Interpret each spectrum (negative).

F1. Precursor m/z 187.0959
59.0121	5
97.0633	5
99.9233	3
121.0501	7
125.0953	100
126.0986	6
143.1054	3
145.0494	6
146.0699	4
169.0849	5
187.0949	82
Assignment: No formula scored well. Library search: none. It comes off at 804 s. CE 30.

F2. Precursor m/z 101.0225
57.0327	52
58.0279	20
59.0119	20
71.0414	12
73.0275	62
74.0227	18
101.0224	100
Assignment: Precursor loses CO to 73.0275, C2H2O to 59.0119, CO2 to 57.0327. No formula scored well. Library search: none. The spectrum may be mixed. It comes off at 763 s. CE 30.

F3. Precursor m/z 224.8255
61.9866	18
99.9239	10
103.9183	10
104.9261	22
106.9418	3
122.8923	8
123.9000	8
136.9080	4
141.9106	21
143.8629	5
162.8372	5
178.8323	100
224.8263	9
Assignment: Reads as inorganic or metal-containing ion. The spectrum may be mixed. It comes off at 827 s. CE 30.

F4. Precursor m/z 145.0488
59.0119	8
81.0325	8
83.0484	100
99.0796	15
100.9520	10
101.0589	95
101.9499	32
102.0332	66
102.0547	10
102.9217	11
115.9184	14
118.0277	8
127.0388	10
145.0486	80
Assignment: Precursor loses CO2 to 101.0589. No formula scored well. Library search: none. It comes off at 895 s. CE 30.

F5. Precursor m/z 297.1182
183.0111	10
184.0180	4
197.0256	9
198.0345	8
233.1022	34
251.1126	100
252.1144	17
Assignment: Tentative composition C11H21O9-. Another ion of the same compound would help confirm this. It comes off at 659 s. CE 30.
Annotated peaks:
- m/z 233.1022 C10H17O6- (CH2O2 + H2O lost)
- m/z 251.1126 C10H19O7- (CH2O2 lost)

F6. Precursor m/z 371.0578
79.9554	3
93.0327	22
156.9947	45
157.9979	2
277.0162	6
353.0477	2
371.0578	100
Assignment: [M-H]- of C19H16O6S; best candidate, uncertain: 2-[hydroxy-bis(4-hydroxyphenyl)methyl]benzenesulfonic acid, O=S(=O)(O)c1ccccc1C(O)(c1ccc(O)cc1)c1ccc(O)cc1. It comes off at 590 s. CE 30.
Ranked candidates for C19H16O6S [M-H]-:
- 2-[hydroxy-bis(4-hydroxyphenyl)methyl]benzenesulfonic acid, O=S(=O)(O)c1ccccc1C(O)(c1ccc(O)cc1)c1ccc(O)cc1 59%
- not listed 41%
Annotated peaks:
- m/z 156.9947 C6H5O3S-
- m/z 277.0162 C13H9O5S- (C6H6O lost)
- m/z 371.0578 precursor

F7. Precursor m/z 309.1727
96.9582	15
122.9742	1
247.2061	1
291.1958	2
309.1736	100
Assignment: Composition C14H29O5S-; not identified further. A better scan would help confirm this. It comes off at 806 s. CE 30.

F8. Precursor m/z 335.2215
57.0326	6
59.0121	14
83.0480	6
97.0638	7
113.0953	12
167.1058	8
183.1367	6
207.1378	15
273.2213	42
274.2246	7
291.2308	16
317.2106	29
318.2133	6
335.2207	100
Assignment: Ion C20H31O4-, likely [M-H]- of C20H32O4; structure open. It comes off at 791 s. CE 30.
Ranked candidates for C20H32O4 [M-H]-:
- PGB1, CCCCCC(O)C=CC1=C(CCCCCCC(=O)O)C(=O)CC1 14%
- not listed 86%
Annotated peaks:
- m/z 167.1058 C10H15O2-
- m/z 207.1378 C13H19O2-
- m/z 273.2213 C19H29O- (CH2O3 lost)
- m/z 291.2308 C19H31O2- (CO2 lost)
- m/z 317.2106 C20H29O3- (H2O lost)
- m/z 335.2207 precursor

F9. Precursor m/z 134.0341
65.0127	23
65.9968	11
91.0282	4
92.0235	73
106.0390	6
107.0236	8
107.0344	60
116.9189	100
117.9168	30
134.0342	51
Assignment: Precursor loses C2H2O to 92.0235. No formula scored well. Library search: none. The spectrum may be mixed. It comes off at 787 s. CE 30.

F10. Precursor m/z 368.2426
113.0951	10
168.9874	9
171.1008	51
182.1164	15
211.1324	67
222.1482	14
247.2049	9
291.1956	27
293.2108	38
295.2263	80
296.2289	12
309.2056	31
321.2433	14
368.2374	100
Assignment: Precursor loses C2H5NO2 to 293.2108. No formula scored well. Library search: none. It comes off at 800 s. CE 30.

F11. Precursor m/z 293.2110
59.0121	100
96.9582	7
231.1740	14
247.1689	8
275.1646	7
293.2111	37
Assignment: Tentative composition C18H29O3-. This spectrum alone may not be enough to confirm it. It comes off at 746 s. CE 30.

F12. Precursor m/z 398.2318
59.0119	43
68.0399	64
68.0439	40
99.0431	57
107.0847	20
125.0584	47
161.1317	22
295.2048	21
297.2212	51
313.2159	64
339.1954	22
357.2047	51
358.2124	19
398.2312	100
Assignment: Tentative composition C24H32NO4-. Much of the strong signal is not assigned to this ion. It comes off at 781 s. CE 30.

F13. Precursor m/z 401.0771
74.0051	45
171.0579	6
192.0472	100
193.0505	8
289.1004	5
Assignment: [M-H+HCOONa]- of C16H18N2O4S; probably Penicillin G, CC1(C)SC2C(NC(=O)Cc3ccccc3)C(=O)N2C1C(=O)O or a near isomer. Class: Peptidomimetics. Another ion of the same compound would help confirm this. It comes off at 621 s. CE 30.
Annotated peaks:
- m/z 171.0579 C7H11N2OS-
- m/z 289.1004 C15H17N2O2S-

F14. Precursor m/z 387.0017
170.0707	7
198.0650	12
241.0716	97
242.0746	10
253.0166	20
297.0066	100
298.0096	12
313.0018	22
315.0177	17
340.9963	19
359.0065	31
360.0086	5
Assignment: Precursor loses CO to 359.0065, CH2O2 to 340.9963, C2H2O3 to 313.0018. No formula scored well. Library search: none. It comes off at 569 s. CE 30.

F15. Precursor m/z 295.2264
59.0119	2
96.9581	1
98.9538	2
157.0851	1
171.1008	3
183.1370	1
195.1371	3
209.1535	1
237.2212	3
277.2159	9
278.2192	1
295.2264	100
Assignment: Probably FA 18:2;O, C18H32O3, as [M-H]-. It comes off at 802 s. CE 30.
Annotated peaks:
- m/z 157.0851 C8H13O3-
- m/z 171.1008 C9H15O3-
- m/z 183.1370 C11H19O2-
- m/z 195.1371 C12H19O2-
- m/z 209.1535 C13H21O2- (C5H10O lost)
- m/z 237.2212 C16H29O- (C2H2O2 lost)
- m/z 277.2159 C18H29O2- (H2O lost)
- m/z 295.2264 precursor

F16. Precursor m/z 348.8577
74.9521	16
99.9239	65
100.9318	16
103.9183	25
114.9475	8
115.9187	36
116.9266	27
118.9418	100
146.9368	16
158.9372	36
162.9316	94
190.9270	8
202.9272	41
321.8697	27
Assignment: Reads as inorganic or metal-containing ion. It comes off at 575 s. CE 30.

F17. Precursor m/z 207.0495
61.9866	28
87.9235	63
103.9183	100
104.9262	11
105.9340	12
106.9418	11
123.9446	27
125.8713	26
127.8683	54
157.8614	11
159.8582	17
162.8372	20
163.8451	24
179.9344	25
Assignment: Reads as inorganic or metal-containing ion. The spectrum may be mixed. It comes off at 853 s. CE 30.

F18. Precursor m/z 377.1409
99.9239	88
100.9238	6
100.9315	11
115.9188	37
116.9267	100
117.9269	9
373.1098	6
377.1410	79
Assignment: Probably not a sample metabolite as such: iron adduct ion, FeC16H32NO3Cl-. It comes off at 776 s. CE 30.

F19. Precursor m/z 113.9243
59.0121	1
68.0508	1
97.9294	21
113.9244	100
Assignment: Reads as inorganic or metal-containing ion. It comes off at 800 s. CE 30.

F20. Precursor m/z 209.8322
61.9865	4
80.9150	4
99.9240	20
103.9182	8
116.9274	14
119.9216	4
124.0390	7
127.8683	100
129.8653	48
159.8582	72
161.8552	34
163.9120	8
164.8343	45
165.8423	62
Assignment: Reads as inorganic or metal-containing ion. It comes off at 829 s. CE 30.

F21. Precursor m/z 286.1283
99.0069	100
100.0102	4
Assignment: Tentative composition C13H20NO6-. Much of the strong signal is not assigned to this ion. It comes off at 666 s. CE 30.

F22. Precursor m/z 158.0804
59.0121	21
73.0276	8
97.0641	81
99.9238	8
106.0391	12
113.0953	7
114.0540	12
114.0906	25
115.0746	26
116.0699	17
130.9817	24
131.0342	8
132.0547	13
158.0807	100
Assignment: Precursor loses C2H2O to 116.0699, HNCO to 115.0746, CO2 to 114.0906. No formula scored well. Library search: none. It comes off at 587 s. CE 30.

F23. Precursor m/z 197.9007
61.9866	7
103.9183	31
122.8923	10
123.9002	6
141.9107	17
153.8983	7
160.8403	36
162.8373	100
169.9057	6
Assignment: Reads as inorganic or metal-containing ion. The spectrum may be mixed. It comes off at 861 s. CE 30.

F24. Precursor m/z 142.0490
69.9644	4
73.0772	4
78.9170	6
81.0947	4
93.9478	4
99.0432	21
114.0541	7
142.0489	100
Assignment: Precursor loses CO to 114.0541, HNCO to 99.0432. No formula scored well. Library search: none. It comes off at 639 s. CE 30.

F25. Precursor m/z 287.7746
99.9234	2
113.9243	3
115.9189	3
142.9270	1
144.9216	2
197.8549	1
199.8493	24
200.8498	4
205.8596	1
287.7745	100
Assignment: Reads as inorganic or metal-containing ion. It comes off at 831 s. CE 30.

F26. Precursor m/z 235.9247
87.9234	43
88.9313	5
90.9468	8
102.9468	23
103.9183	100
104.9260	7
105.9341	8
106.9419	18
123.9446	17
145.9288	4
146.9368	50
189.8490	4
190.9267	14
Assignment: Reads as inorganic or metal-containing ion. It comes off at 810 s. CE 30.

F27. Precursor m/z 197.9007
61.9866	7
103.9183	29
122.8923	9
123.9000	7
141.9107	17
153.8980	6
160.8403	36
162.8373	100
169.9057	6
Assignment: Reads as inorganic or metal-containing ion. The spectrum may be mixed. It comes off at 836 s. CE 30.

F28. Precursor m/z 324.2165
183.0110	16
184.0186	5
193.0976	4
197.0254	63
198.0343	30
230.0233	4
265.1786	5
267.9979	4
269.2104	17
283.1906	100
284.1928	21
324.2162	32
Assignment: Composition C18H30NO4-; not identified further. Another ion of the same compound would help confirm this. It comes off at 794 s. CE 30.

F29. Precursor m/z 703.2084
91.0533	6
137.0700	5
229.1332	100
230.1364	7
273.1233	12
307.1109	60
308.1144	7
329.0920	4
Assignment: Tentative composition C32H39N4O10S2-. It comes off at 566 s. CE 30.
Ranked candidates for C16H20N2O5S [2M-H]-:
- Benzylpenicilloic acid, CC1(C)SC(C(NC(=O)Cc2ccccc2)C(=O)O)NC1C(=O)O 30%
- not listed 70%
Annotated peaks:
- m/z 229.1332 C14H17N2O-
- m/z 273.1233 C15H17N2O3-

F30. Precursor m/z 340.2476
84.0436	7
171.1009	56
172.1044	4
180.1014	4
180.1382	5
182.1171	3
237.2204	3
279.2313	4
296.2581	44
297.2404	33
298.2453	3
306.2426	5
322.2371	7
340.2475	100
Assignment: Ion C19H34NO4-, likely [M-H]- of C19H35NO4; structure open. It comes off at 753 s. CE 30.
Annotated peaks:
- m/z 171.1009 C9H15O3-
- m/z 180.1014 C10H14NO2-
- m/z 180.1382 C11H18NO-
- m/z 182.1171 C10H16NO2-
- m/z 237.2204 C16H29O-
- m/z 279.2313 C18H31O2- (CH3NO2 lost)
- m/z 296.2581 C18H34NO2- (CO2 lost)
- m/z 322.2371 C19H32NO3- (H2O lost)
- m/z 340.2475 precursor

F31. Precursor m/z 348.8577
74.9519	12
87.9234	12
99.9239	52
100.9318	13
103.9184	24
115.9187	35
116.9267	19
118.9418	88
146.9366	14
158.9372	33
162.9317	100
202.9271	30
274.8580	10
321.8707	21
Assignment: Reads as inorganic or metal-containing ion. It comes off at 844 s. CE 30.

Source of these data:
Species: Homo sapiens
Study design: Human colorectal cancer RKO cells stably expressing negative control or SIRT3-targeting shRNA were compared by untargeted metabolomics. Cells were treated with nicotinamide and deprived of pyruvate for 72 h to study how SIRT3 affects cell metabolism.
This injection: method: negative mode, HSS T3 reversed phase; treatment: nicotinamide 10 mM for 6 h, then pyruvate deprivation; material: colorectal cancer cells; time: 72 h pyruvate deprivation; genotype: SIRT3 knockdown (shSIRT3); strain: RKO
Study: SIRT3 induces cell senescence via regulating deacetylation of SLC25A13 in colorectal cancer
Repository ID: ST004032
